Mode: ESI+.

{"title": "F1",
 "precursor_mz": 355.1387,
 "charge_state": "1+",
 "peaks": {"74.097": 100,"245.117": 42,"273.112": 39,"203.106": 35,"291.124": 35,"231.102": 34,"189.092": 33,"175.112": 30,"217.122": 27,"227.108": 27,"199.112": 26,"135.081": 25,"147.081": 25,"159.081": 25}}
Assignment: Ion C17H23O8+, likely [M+H]+ of C17H22O8; structure open. Confidence 0.94. Eluted at 221 s.
Peak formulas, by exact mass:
135.081 C9H11O+
147.081 C10H11O+
159.081 C11H11O+
175.112 C12H15O+
189.092 C12H13O2+
199.112 C14H15O+
203.106 C13H15O2+
217.122 C14H17O2+
227.108 C15H15O2+
231.102 C14H15O3+
245.117 C15H17O3+
273.112 C16H17O4+
291.124 C16H19O5+

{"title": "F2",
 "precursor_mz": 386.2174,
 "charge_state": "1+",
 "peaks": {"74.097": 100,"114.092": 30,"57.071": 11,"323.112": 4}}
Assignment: Best ion formula, uncertain: C19H32NO7+. This scan alone may not settle the call. Confidence 0.69. Eluted at 222 s.
Peak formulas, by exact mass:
57.071 C4H9+

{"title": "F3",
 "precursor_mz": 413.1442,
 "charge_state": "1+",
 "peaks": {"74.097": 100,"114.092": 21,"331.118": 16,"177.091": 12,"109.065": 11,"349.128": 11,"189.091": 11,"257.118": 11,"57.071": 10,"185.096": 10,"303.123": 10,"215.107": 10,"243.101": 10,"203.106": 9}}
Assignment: Best ion formula, uncertain: C19H25O10+. Some main peaks are unassigned, so the spectrum may be mixed. Eluted at 221 s.

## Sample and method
Source given for the study: environmental samples
Mass spectrometer: Q Exactive HF
Preparation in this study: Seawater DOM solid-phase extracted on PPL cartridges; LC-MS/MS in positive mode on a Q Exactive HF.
Sample metadata: setting: incubation experiment E1; extract: PPL solid-phase extraction; method: LC-MS/MS positive mode, Q Exactive HF; material: seawater dissolved organic matter
Title: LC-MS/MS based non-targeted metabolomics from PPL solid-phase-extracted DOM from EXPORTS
Keywords: DOM, LC-MS/MS
